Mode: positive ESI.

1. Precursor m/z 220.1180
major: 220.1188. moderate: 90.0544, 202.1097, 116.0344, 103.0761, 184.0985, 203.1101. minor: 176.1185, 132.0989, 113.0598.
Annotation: Tentatively pantothenic acid, CC(C)(CO)C(O)C(=O)NCCC(=O)O (C9H17NO5, [M+H]+). RT = 1.4 min

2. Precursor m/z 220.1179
major: 220.1181 [precursor]. moderate: 202.1066 [C9H16NO4+ loss of H2O], 90.0547 [C3H8NO2+ loss of C6H10O3], 184.0952. minor: 132.1048, 173.1297, 201.1263, 85.0645 [C5H9O+ loss of C4H9NO4], 204.0711, 130.0835.
Annotation: Tentatively pantothenic acid, CC(C)(CO)C(O)C(=O)NCCC(=O)O (C9H17NO5, [M+H]+). RT = 1.4 min.
Chance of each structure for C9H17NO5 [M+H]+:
  pantothenic acid, CC(C)(CO)C(O)C(=O)NCCC(=O)O, p=0.57
  none of these, p=0.43

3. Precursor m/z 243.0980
major: 127.0504 [C5H7N2O2+ loss of C5H8O3]. moderate: 117.0524, 243.0970 [precursor], 198.1142, 128.0529, 86.0975. minor: 206.0450, 173.0756, 224.1305, 142.0863 [C7H12NO2+ loss of C3H3NO3].
Annotation: Likely formula C10H14N2O5 ([M+H]+, ion C10H15N2O5+). RT = 1.6 min.
Chance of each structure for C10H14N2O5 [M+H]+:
  Thymidine, Cc1cn(C2CC(O)C(CO)O2)c(=O)[nH]c1=O, p=0.25
  none of these, p=0.75

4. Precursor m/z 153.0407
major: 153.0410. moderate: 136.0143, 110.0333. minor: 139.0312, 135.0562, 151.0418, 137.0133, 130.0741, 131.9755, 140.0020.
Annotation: Likely formula C5H4N4O2 ([M+H]+, ion C5H5N4O2+). RT = 1.5 min

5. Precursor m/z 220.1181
major: 220.1181 [precursor]. moderate: 90.0551 [C3H8NO2+ loss of C6H10O3], 202.1083 [C9H16NO4+ loss of H2O], 184.0966 [C9H14NO3+ loss of 2 H2O]. minor: 124.0759 [C7H10NO+ loss of C2H8O4], 116.0344 [C4H6NO3+ loss of C5H12O2], 85.0650 [C5H9O+ loss of C4H9NO4], 209.0599, 174.1114 [C8H16NO3+ loss of CH2O2], 98.0228 [C4H4NO2+ loss of C5H14O3].
Annotation: Likely pantothenic acid, CC(C)(CO)C(O)C(=O)NCCC(=O)O (C9H17NO5, [M+H]+). RT = 1.6 min.
Chance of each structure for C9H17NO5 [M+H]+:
  pantothenic acid, CC(C)(CO)C(O)C(=O)NCCC(=O)O, p=0.90
  none of these, p=0.10

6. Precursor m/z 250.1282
major: 204.0860 [C8H14NO5+ loss of C2H6O], 126.0540 [C6H8NO2+ loss of C4H12O4], 137.0459, 186.0743. moderate: 138.0546 [C7H8NO2+ loss of C3H12O4], 234.1248, 168.0649 [C8H10NO3+ loss of C2H10O3], 226.0341, 144.0646 [C6H10NO3+ loss of C4H10O3], 84.0443 [C4H6NO+ loss of C6H14O5].
Annotation: Tentatively CCOC1OC(CO)C(O)C(O)C1NC(C)=O (C10H19NO6, [M+H]+). Class: Organooxygen compounds. A better scan would help confirm this. RT = 1.5 min.
Chance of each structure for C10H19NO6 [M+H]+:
  CCOC1OC(CO)C(O)C(O)C1NC(C)=O, p=0.57
  none of these, p=0.43

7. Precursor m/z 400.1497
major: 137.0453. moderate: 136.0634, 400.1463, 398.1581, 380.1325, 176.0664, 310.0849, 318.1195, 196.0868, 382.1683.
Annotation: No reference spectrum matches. No confident formula. Fragments with one fitting formula: 137.0453 C5H5N4O+. RT = 1.5 min

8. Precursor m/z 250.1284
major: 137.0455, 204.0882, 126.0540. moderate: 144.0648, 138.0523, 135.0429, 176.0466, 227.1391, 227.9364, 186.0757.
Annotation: The ion is C10H20NO6+. A better scan would help confirm this. RT = 1.4 min

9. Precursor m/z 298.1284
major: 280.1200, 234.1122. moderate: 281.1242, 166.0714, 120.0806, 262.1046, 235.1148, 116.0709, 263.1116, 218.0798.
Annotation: Ion formula probably C14H20NO6+. RT = 1.5 min

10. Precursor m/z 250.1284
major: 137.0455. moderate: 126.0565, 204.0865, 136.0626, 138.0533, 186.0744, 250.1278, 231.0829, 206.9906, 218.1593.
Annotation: Ion formula probably C10H20NO6+. A better scan would help confirm this. RT = 1.4 min

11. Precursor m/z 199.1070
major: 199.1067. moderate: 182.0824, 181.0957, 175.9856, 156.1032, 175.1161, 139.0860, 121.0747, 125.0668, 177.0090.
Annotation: Ion formula probably C9H15N2O3+. A better scan would help confirm this. RT = 1.5 min

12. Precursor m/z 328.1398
major: 310.1290 [C15H20NO6+ loss of H2O]. moderate: 311.1307, 120.0799 [C8H10N+], 326.1372, 292.1216, 264.1229 [C14H18NO4+ loss of CH2O2 + H2O], 328.1385 [precursor], 132.0805 [C9H10N+ loss of C6H12O7], 326.1712, 244.0952.
Annotation: Ion formula probably C15H22NO7+. RT = 1.6 min

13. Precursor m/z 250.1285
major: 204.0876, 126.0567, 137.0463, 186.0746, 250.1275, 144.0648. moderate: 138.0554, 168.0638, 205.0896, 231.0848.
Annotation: The ion is C10H20NO6+. A better scan would help confirm this. RT = 1.5 min

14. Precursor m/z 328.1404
major: 310.1300 [C16H16N5O2+ loss of H2O], 328.1411 [precursor]. moderate: 311.1312, 292.1237, 178.0842 [C8H10N4O+•], 132.0789, 120.0773 [C3H10N3O2+], 326.1680, 264.1274, 166.0882.
Annotation: Ion formula probably C16H18N5O3+. RT = 1.5 min

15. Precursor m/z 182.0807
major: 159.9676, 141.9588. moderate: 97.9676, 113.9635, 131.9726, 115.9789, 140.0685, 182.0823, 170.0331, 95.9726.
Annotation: Ion formula probably C9H12NO3+. A better scan would help confirm this. Some main peaks are unassigned, so the spectrum may be mixed. RT = 1.4 min

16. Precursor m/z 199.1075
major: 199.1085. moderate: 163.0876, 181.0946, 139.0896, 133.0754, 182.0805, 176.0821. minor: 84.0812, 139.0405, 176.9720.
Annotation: Ion formula probably C9H15N2O3+. RT = 1.6 min

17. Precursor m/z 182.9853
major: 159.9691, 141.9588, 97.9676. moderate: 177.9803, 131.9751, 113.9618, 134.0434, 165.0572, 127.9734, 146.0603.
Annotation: Reads as inorganic or metal-containing ion. RT = 1.4 min

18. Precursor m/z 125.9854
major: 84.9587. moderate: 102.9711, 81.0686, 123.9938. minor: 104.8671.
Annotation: Reads as inorganic or metal-containing ion. RT = 1.4 min

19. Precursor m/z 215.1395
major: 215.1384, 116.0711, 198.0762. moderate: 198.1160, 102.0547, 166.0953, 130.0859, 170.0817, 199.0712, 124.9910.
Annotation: The ion is C10H19N2O3+. A better scan would help confirm this. RT = 1.5 min

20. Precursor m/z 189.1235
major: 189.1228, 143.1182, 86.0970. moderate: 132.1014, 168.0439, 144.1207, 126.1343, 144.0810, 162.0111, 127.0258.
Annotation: [M+H]+ of C8H16N2O3; a weak lead is Gly-Leu, CC(C)CC(NC(=O)CN)C(=O)O or something close to it. RT = 1.4 min

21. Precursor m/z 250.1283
major: 137.0464 [C7H7NO2+•]. moderate: 250.1249, 186.0789, 204.0850, 168.0641, 126.0534, 136.0612 [C4H10NO4+ loss of C6H10O2], 234.1291, 115.0600, 144.0645 [C6H10NO3+ loss of C4H10O3].
Annotation: Ion formula probably C10H20NO6+. RT = 1.4 min.
Chance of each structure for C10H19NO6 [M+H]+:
  CCOC1OC(CO)C(O)C(O)C1NC(C)=O, p=0.07
  COC1OC(CO)C(O)C(OC)C1NC(C)=O, p=0.07
  COC1(OC)CCN(C(=O)OCCO)CC1O (in silico), p=0.03
  none of these, p=0.83

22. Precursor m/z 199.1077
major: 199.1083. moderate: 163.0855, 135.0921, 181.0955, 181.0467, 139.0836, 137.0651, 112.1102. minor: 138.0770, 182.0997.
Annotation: Ion formula probably C9H15N2O3+. RT = 1.5 min

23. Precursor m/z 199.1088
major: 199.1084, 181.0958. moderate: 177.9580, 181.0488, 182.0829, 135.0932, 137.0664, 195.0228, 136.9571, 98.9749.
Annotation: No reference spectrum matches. No confident formula. Precursor loses NH3 to 182.0829, CH2O2 + H2O to 135.0932. RT = 1.4 min

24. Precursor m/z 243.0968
major: 127.0508 [C5H7N2O2+ loss of C5H8O3], 99.0440 [C5H7O2+ loss of C5H8N2O3]. moderate: 114.0690, 117.0537 [C5H9O3+ loss of C5H6N2O2], 206.0456, 84.9595, 221.0342, 224.0997, 128.0567, 150.0626.
Annotation: Ion formula probably C10H15N2O5+. RT = 1.5 min.
Chance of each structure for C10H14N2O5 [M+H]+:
  Thymidine, Cc1cn(C2CC(O)C(CO)O2)c(=O)[nH]c1=O, p=0.10
  none of these, p=0.90

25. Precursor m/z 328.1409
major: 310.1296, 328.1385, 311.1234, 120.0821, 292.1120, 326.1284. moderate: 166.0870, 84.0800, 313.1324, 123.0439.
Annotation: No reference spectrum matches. No confident formula. Precursor loses H2O to 310.1296, C6H10O5 to 166.0870. Fragments with one fitting formula: 123.0439 C7H7O2+. RT = 1.5 min

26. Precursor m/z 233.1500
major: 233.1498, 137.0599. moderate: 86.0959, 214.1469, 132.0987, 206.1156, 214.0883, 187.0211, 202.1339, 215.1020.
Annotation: The ion is C10H21N2O4+. A better scan would help confirm this. RT = 1.6 min

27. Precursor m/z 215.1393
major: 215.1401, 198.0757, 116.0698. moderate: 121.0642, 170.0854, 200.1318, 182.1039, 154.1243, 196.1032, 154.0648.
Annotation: The ion is C10H19N2O3+. A better scan would help confirm this. RT = 1.5 min

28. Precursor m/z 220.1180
major: 220.1186 [precursor]. moderate: 90.0547 [C3H8NO2+ loss of C6H10O3], 202.1071 [C9H16NO4+ loss of H2O], 184.0984. minor: 124.0765 [C7H10NO+ loss of C2H8O4], 136.0637, 132.1033, 160.0997, 85.0681, 116.0335 [C4H6NO3+ loss of C5H12O2].
Annotation: Tentatively pantothenic acid, CC(C)(CO)C(O)C(=O)NCCC(=O)O (C9H17NO5, [M+H]+). A better scan would help confirm this. RT = 1.4 min.
Chance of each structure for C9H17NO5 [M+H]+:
  pantothenic acid, CC(C)(CO)C(O)C(=O)NCCC(=O)O, p=0.53
  none of these, p=0.47

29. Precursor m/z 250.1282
major: 137.0463 [C7H7NO2+•], 204.0881. moderate: 186.0780, 126.0556 [C6H8NO2+ loss of C4H12O4], 136.0607 [C4H10NO4+ loss of C6H10O2], 144.0689, 250.1268 [precursor], 138.0552 [C7H8NO2+ loss of C3H12O4], 234.1246, 117.0544 [C5H9O3+ loss of C5H11NO3].
Annotation: Ion formula probably C10H20NO6+. A better scan would help confirm this. RT = 1.4 min.
Chance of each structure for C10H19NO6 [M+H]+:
  CCOC1OC(CO)C(O)C(O)C1NC(C)=O, p=0.14
  COC1OC(CO)C(O)C(OC)C1NC(C)=O, p=0.08
  none of these, p=0.78

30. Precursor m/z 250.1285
major: 137.0476 [C7H7NO2+•], 126.0539 [C6H8NO2+ loss of C4H12O4], 204.0855, 186.0768 [C8H12NO4+ loss of C2H8O2], 144.0648 [C6H10NO3+ loss of C4H10O3], 250.1282 [precursor]. moderate: 138.0543 [C7H8NO2+ loss of C3H12O4], 136.0602 [C4H10NO4+ loss of C6H10O2], 244.1426, 98.0632.
Annotation: Ion formula probably C10H20NO6+. RT = 1.4 min.
Chance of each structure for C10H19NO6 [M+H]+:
  CCOC1OC(CO)C(O)C(O)C1NC(C)=O, p=0.20
  COC1OC(CO)C(O)C(OC)C1NC(C)=O, p=0.10
  none of these, p=0.70

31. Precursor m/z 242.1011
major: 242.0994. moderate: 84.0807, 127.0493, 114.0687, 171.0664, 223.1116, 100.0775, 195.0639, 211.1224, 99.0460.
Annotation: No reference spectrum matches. No confident formula. Fragments with one fitting formula: 84.0807 C5H10N+. RT = 1.4 min

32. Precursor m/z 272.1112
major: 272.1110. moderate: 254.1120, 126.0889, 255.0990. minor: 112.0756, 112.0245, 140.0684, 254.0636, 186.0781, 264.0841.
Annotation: Ion formula probably C10H19NNaO6+. This ion alone may not settle the call. RT = 1.5 min

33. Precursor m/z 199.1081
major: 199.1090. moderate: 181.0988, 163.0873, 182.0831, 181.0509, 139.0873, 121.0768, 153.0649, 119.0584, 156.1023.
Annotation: Ion formula probably C9H15N2O3+. RT = 1.5 min

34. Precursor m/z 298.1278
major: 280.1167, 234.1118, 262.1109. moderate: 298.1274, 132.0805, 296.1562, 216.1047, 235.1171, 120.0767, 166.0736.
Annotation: The ion is C14H20NO6+. A better scan would help confirm this. RT = 1.5 min

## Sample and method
Organism: Mus musculus
MS platform: maXis
Preparation in this study: Feces extracted with ethanol-water (9:1), sulfadimethoxine internal standard; reverse-phase C18 LC-MS, ESI positive, maXis Impact HD.
Time: 4 months
Extract: ethanol-water (9:1)
Treatment: normal chow diet
Strain: FVB
Material: feces
Antibiotics: none
Health: no IgA
Method: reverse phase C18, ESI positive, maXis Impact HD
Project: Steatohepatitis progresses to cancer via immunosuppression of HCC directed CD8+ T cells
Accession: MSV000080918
